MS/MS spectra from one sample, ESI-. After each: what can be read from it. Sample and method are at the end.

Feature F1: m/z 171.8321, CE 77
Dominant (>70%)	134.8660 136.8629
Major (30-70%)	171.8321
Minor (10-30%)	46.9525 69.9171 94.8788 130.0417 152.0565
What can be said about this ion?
Likely inorganic or metal-containing ion. A better scan would help confirm this. Confidence 0.78. The spectrum may be mixed. tR 0.5 min.

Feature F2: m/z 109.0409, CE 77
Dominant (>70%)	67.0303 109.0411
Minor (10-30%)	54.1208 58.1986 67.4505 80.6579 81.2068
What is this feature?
C5H5N2O-; most likely C5H6N2O as [M-H]-. No structure assigned. A better scan would help confirm this. Confidence 0.92. tR 0.5 min.
Ranked candidates for C5H6N2O [M-H]-: N-[(Z)-2-cyanoethenyl]acetamide, CC(=O)NC=CC#N, p=0.39 | N-(1-cyanoethenyl)acetamide, C=C(C#N)NC(C)=O, p=0.07 | none of these, p=0.54
Assigned peaks: 67.0303: C3H3N2- (C2H2O lost) | 109.0411: C5H5N2O- precursor

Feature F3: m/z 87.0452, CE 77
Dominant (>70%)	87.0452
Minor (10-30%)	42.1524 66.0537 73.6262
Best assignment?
Tentative composition C4H7O2-. A better scan would help confirm this. tR 0.5 min.

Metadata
Sample origin: Escherichia coli
Mass spectrometer: Thermo Orbitrap Exploris 240
Preparation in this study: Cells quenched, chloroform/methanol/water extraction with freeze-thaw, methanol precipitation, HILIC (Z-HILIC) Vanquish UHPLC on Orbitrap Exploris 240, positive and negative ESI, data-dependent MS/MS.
Time: 0 h
Strain: clinical isolate
Dose: 4x MIC
Material: bacterial cell pellet
Data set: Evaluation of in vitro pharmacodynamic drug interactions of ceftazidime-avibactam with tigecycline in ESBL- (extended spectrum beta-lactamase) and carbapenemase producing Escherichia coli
